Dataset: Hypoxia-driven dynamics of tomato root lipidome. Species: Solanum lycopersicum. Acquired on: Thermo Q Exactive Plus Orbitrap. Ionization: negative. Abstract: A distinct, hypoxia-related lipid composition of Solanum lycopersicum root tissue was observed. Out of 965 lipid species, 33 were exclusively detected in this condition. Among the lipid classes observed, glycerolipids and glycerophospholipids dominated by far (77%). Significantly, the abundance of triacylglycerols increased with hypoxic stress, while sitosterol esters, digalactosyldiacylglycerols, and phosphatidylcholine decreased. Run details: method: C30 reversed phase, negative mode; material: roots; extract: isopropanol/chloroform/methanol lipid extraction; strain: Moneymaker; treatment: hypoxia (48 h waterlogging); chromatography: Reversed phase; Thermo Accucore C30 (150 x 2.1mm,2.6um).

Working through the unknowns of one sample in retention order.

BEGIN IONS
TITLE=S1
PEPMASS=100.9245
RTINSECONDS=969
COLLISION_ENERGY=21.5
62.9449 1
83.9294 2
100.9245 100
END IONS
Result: Reads as inorganic or metal-containing ion. A better scan would help confirm this. Estimated probability 0.78. The spectrum may be mixed.

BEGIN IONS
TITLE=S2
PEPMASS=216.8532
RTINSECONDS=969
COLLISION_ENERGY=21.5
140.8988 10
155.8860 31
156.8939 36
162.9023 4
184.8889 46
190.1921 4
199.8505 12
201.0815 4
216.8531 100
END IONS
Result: Reads as inorganic or metal-containing ion. Estimated probability 0.80. The spectrum may be mixed.

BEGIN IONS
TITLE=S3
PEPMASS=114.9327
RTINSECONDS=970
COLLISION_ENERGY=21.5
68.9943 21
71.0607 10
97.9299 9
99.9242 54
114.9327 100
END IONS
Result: Reads as inorganic or metal-containing ion. A better scan would help confirm this. Estimated probability 0.78.

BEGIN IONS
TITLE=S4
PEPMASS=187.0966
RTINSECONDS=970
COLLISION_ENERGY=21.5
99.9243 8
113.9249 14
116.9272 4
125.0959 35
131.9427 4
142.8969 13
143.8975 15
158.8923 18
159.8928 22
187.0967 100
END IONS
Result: Reads as inorganic or metal-containing ion. A better scan would help confirm this. Estimated probability 0.78.

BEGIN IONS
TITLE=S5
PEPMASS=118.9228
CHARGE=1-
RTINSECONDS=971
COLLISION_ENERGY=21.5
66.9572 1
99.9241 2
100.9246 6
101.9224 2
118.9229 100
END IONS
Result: Reads as inorganic or metal-containing ion. Estimated probability 0.80.

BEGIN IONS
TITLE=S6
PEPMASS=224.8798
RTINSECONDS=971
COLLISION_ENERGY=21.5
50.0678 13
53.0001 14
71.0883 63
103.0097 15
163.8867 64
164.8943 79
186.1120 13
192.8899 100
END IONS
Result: Reads as inorganic or metal-containing ion. Estimated probability 0.80.

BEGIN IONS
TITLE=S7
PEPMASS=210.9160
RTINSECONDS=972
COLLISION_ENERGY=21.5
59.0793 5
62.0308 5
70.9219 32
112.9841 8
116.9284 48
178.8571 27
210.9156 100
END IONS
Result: Reads as inorganic or metal-containing ion. A better scan would help confirm this. Estimated probability 0.78.

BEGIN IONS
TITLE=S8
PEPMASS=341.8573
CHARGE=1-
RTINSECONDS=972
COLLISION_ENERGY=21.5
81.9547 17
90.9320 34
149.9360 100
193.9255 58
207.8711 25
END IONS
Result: Reads as inorganic or metal-containing ion. Estimated probability 0.80.

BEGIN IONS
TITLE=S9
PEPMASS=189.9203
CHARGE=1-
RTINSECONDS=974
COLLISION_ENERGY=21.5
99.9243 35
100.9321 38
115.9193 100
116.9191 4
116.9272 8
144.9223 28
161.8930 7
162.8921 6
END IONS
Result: Reads as inorganic or metal-containing ion. Estimated probability 0.80.

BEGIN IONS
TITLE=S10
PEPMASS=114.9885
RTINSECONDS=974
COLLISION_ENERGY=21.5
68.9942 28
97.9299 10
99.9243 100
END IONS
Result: Reads as inorganic or metal-containing ion. A better scan would help confirm this. Estimated probability 0.78. The spectrum may be mixed.

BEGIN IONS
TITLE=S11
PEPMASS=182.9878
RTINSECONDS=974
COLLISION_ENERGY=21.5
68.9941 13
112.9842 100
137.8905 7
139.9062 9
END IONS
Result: Reads as inorganic or metal-containing ion. A better scan would help confirm this. Estimated probability 0.78.

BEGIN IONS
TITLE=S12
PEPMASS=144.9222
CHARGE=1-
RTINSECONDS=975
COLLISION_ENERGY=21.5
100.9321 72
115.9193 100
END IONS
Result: Reads as inorganic or metal-containing ion. Estimated probability 0.80.

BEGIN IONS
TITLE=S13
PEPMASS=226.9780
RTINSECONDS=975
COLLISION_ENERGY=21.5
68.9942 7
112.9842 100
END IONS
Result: Reads as inorganic or metal-containing ion. A better scan would help confirm this. Estimated probability 0.78.

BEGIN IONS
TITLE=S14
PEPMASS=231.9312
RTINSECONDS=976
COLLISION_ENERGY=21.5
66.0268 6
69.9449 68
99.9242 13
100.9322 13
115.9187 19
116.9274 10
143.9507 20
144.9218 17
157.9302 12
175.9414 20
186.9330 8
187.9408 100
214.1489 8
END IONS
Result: Reads as inorganic or metal-containing ion. Estimated probability 0.80.

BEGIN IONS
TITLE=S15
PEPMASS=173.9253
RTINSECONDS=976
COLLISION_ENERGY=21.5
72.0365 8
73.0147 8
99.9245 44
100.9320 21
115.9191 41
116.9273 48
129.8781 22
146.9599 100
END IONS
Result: Reads as inorganic or metal-containing ion. Estimated probability 0.80.

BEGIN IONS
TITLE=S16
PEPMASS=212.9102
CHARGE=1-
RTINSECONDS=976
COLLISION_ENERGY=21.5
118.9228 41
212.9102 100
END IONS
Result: Reads as inorganic or metal-containing ion. Estimated probability 0.80.
